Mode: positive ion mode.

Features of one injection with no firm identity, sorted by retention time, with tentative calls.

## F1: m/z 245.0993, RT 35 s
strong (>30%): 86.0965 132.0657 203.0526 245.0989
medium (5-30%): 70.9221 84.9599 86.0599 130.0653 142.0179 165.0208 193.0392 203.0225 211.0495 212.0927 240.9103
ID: Precursor loses C3H6 to 203.0526. Fragments with one fitting formula: 86.0965 C5H12N+, 86.0599 C4H8NO+.

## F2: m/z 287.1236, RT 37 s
strong (>30%): 84.0809 [C5H10N+] 128.0706 [C6H10NO2+ (C6H9NO4 lost)] 130.0860 [C6H12NO2+ (C6H7NO4 lost)] 166.9626
medium (5-30%): 84.9600 97.0285 [C5H5O2+ (C7H14N2O4 lost)] 114.0555 [C5H8NO2+ (C7H11NO4 lost)] 126.0219 130.0500 [C5H8NO3+ (C7H11NO3 lost)] 168.0337 182.1176 [C10H16NO2+ (C2H3NO4 lost)] 182.9964 184.9734 224.0918 [C11H14NO4+ (CH5NO2 lost)] 240.9113 243.1346 [C11H19N2O4+ (CO2 lost)]
weak (<5%): 68.8799 84.0449 [C4H6NO+] 107.0055
ID: Best ion formula, uncertain: C12H19N2O6+. Likely class: Carboxylic acids and derivatives. Estimated probability 0.89.

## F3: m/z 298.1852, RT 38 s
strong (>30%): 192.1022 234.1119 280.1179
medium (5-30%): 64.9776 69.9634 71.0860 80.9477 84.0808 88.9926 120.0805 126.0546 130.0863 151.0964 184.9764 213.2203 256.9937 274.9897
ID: Fragments with one fitting formula: 130.0863 C6H12NO2+, 120.0805 C8H10N+, 84.0808 C5H10N+, 71.0860 C5H11+.

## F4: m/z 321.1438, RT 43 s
strong (>30%): 303.1331 [C16H19N2O4+ (H2O lost)]
medium (5-30%): 130.0650 [C9H8N+ (C7H13NO5 lost)] 132.0808 [C9H10N+ (C7H11NO5 lost)] 140.0682 144.0808 [C10H10N+ (C6H11NO5 lost)] 158.0842 159.0915 [C10H11N2+ (C6H10O5 lost)] 171.0922 [C11H11N2+ (C5H10O5 lost)] 184.0754 [C12H10NO+ (C4H11NO4 lost)] 304.1384 321.1448 [precursor]
weak (<5%): 81.9669 118.0855 166.0891 169.0756 183.0923 [C12H11N2+ (C4H10O5 lost)]
ID: Best ion formula, uncertain: C16H21N2O5+. This scan alone may not settle the call. Estimated probability 0.78.

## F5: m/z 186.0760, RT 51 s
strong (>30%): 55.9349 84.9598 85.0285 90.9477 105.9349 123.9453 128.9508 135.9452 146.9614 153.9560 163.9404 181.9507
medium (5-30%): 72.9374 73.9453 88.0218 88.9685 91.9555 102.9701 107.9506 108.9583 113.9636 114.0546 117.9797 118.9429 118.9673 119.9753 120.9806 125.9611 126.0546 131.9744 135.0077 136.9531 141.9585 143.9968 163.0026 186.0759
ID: Reads as inorganic or metal-containing ion. Estimated probability 0.80.

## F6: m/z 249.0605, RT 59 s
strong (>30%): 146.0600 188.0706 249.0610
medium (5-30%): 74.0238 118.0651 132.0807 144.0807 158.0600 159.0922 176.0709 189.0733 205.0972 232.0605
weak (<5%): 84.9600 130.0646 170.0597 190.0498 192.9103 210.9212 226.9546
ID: Fragments with one fitting formula: 74.0238 C2H4NO2+.

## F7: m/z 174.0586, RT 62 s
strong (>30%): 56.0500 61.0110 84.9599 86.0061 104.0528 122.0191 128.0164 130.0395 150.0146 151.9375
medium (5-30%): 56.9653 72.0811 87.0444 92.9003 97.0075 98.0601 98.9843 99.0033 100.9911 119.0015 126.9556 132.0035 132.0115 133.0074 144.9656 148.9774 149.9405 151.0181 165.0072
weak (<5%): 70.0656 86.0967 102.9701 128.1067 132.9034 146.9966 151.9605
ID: Composition C7H12NO2S+; not identified further.

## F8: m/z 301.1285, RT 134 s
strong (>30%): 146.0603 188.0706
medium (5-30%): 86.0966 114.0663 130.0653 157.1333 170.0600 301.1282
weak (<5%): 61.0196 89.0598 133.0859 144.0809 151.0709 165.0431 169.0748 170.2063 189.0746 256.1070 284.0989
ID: Ranked ion formulas (unconfirmed): C15H17N4O3+ (77% of fragment height). The first would be C15H16N4O3 as [M+H]+. Under C15H17N4O3+: peaks explained: 256.1070 C14H14N3O2+, 188.0706 C11H10NO2+, 170.0600 C11H8NO+, 146.0603 C9H8NO+, 130.0653 C9H8N+, 114.0663 C4H8N3O+, 86.0966 C5H12N+.

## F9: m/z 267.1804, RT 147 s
strong (>30%): 59.0496 [C3H7O+]
medium (5-30%): 57.0340 [C3H5O+] 62.9652 75.0442 [C3H7O2+ (C9H20O4 lost)] 79.0860 89.0591 [C4H9O2+ (C8H18O4 lost)] 93.9880 95.0864 [C7H11+ (C5H16O6 lost)] 117.0910 [C6H13O2+ (C6H14O4 lost)] 133.0853 [C6H13O3+ (C6H14O3 lost)] 146.9173 189.9905 193.0503 209.0791 210.9236 220.9063 250.0000
ID: C12H27O6+; most likely C12H26O6 as [M+H]+. No structure assigned. This scan alone may not settle the call. Estimated probability 0.92.
Structure candidates for C12H26O6 [M+H]+, most likely first: CC(CO)OCC(C)OCC(C)OCC(O)CO (11%); 3-[2-[2-(2-hydroxypropoxy)propoxy]propoxy]propane-1,2-diol, CC(O)COC(C)COC(C)COCC(O)CO (8%); OCCCOCCCOCCCOCC(O)CO (in silico) (4%); not listed (77%)

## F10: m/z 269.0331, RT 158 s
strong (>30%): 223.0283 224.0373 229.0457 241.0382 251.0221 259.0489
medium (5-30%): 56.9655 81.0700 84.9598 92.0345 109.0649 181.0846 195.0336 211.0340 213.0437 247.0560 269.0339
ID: Precursor loses H2O to 251.0221, CO to 241.0382, CH2O2 to 223.0283, C2H2O3 to 195.0336. Fragments with one fitting formula: 109.0649 C7H9O+, 81.0700 C6H9+.

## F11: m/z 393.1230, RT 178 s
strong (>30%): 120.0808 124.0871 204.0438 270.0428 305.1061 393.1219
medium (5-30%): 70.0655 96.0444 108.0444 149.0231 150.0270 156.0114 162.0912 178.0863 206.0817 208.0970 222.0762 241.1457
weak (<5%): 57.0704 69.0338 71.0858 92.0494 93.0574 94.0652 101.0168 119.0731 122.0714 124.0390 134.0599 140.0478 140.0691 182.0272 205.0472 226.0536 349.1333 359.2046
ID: Ranked ion formulas (unconfirmed): C17H21N4O5S+ (100% of fragment height). Fragments with one fitting formula: 124.0871 C6H10N3+, 120.0808 C8H10N+, 108.0444 C6H6NO+, 96.0444 C5H6NO+, 70.0655 C4H8N+.

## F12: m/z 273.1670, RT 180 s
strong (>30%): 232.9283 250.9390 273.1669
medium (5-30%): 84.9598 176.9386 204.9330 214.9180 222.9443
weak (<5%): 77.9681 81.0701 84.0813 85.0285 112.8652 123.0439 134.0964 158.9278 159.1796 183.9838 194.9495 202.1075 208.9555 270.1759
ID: Composition C12H26NaO5+; not identified further. Another ion of the same compound would help confirm this. Much of the strong signal is not assigned to this ion.

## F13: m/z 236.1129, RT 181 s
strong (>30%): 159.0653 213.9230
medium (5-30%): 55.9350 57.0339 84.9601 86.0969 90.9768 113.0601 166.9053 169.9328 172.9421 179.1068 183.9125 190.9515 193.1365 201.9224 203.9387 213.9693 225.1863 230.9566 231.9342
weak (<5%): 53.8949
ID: [M+NH4]+ of C9H14O6, probably triacetin, CC(=O)OCC(COC(C)=O)OC(C)=O. Much of the strong signal is not assigned to this ion.

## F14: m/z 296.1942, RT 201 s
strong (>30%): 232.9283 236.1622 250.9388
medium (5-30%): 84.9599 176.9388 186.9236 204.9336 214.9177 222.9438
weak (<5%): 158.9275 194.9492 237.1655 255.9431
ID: Best ion formula, uncertain: C13H27N3NaO3+. Another ion of the same compound would help confirm this. Much of the strong signal is not assigned to this ion.

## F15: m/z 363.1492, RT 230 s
strong (>30%): 120.0808 [C8H10N+] 124.0870 [C6H10N3+] 176.1077 [C11H14NO+ (C6H9N3O2S lost)] 192.1017 [C11H14NO2+ (C6H9N3OS lost)] 204.0437 363.1474 [precursor]
medium (5-30%): 89.0596 96.0446 [C5H6NO+] 133.0645 [C9H9O+] 177.1139 178.1227 [C11H16NO+ (C6H7N3O2S lost)] 234.0952 [C13H16NOS+ (C4H7N3O2 lost)] 240.0704 241.1432 305.1064 [C14H17N4O2S+ (C3H6O lost)]
weak (<5%): 56.9981 59.0498 [C3H7O+] 90.9765 97.9572 105.0706 [C8H9+] 123.1163 [C9H15+] 136.9800
ID: C17H23N4O3S+; most likely C17H22N4O3S as [M+H]+. No structure assigned. Likely class: Benzene and substituted derivatives. Estimated probability 0.71.
Structure candidates for C17H22N4O3S [M+H]+, most likely first: CC(=O)CC(C)Nc1ccc(S(=O)(=O)Nc2nc(C)cc(C)n2)cc1 (in silico) (8%); CCC(=O)C(C)Nc1ccc(S(=O)(=O)Nc2nc(C)cc(C)n2)cc1 (in silico) (3%); not listed (89%)

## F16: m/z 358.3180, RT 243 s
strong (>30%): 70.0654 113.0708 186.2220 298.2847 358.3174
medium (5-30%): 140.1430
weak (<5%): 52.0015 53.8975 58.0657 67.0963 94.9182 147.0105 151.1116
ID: Ranked ion formulas (unconfirmed): C18H40N5O2+ (79% of fragment height). Fragments with one fitting formula: 140.1430 C9H18N+, 113.0708 C5H9N2O+, 70.0654 C4H8N+.
